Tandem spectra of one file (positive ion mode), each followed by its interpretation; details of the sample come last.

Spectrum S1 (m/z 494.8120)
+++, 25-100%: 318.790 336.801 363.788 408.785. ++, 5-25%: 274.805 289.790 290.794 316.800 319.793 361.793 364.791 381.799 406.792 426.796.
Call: Reads as inorganic or metal-containing ion. RT = 11.0 min

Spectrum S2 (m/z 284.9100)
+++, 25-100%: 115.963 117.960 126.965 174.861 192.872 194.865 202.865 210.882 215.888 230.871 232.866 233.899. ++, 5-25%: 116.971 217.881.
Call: Reads as inorganic or metal-containing ion. RT = 11.0 min

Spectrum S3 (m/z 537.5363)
+++, 25-100%: 282.279 [C18H36NO+]. ++, 5-25%: 281.295 [C18H37N2+] 283.281 299.305 [C18H39N2O+] 300.307 318.792 363.788 408.785 453.787. +, 0-5%: 336.801 381.796 426.793 471.796 537.534 [precursor].
Call: Tentatively N-[2-(hexadecanoylamino)ethyl]hexadecanamide, CCCCCCCCCCCCCCCC(=O)NCCNC(=O)CCCCCCCCCCCCCCC or a related isomer (C34H68N2O2, [M+H]+). Likely class: Fatty Acyls. RT = 11.2 min.
Ranked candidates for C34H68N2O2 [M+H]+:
N-[2-(hexadecanoylamino)ethyl]hexadecanamide, CCCCCCCCCCCCCCCC(=O)NCCNC(=O)CCCCCCCCCCCCCCC: 66%
not listed: 34%

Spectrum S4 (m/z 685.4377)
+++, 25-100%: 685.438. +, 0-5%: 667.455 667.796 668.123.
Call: Composition C42H63NaO4P+; not identified further. This ion alone may not settle the call. RT = 11.2 min

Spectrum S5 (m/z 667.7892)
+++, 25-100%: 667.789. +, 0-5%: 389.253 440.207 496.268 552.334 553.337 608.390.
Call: Reads as inorganic or metal-containing ion. A better scan would help confirm this. RT = 11.3 min

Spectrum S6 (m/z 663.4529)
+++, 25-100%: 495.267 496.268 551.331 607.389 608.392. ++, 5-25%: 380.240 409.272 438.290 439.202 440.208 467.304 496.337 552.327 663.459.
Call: Composition C42H64O4P+; not identified further. A better scan would help confirm this. RT = 11.3 min

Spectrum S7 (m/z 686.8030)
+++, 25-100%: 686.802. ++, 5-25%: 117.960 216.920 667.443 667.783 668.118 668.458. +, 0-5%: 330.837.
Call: Reads as inorganic or metal-containing ion. A better scan would help confirm this. RT = 11.4 min

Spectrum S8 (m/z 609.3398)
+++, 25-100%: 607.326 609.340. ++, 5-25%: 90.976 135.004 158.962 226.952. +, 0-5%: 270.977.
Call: Ion formula probably C34H50NaO8+. A better scan would help confirm this. RT = 11.5 min

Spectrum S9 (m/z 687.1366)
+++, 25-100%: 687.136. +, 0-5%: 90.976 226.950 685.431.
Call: Reads as inorganic or metal-containing ion. A better scan would help confirm this. RT = 11.6 min

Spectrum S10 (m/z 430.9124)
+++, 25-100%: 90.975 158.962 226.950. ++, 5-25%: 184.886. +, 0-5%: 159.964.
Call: Reads as inorganic or metal-containing ion. RT = 12.2 min

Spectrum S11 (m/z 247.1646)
+++, 25-100%: 124.085 [C6H10N3+]. ++, 5-25%: 107.058 [C6H7N2+] 125.088 148.086 [C8H10N3+ loss of C4H9N3] 149.090 165.111 [C8H13N4+ loss of C4H6N2]. +, 0-5%: 136.088 229.234.
Call: Ion formula probably C12H19N6+. RT = 12.2 min

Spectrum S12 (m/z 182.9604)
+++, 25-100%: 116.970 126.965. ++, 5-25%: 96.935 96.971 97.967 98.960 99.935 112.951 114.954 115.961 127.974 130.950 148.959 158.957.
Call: Reads as inorganic or metal-containing ion. RT = 12.2 min

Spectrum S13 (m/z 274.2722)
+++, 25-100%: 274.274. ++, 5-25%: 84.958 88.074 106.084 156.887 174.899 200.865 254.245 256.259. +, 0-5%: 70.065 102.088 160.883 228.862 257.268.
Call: Composition C16H36NO2+; not identified further. RT = 12.2 min

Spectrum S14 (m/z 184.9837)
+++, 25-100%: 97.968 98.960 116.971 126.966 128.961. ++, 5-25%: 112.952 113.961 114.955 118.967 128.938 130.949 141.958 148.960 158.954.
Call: Reads as inorganic or metal-containing ion. RT = 12.2 min

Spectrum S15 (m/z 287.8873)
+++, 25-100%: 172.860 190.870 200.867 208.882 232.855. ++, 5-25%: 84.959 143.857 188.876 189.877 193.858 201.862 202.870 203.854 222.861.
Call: Reads as inorganic or metal-containing ion. RT = 12.3 min

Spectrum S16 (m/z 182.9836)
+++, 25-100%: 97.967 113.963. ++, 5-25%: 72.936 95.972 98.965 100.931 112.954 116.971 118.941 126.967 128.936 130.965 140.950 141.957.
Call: Reads as inorganic or metal-containing ion. RT = 12.4 min

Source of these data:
Organism or sample type: Homo sapiens
Mass spectrometer: maXis
Preparation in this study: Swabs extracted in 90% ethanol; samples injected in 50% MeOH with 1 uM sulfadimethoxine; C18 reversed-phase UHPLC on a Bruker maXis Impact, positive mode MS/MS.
Method: C18 RP-UHPLC, positive, Bruker maXis Impact
Clinical group: pregnant
Treatment: after probiotic supplement
Material: vaginal swab
Project: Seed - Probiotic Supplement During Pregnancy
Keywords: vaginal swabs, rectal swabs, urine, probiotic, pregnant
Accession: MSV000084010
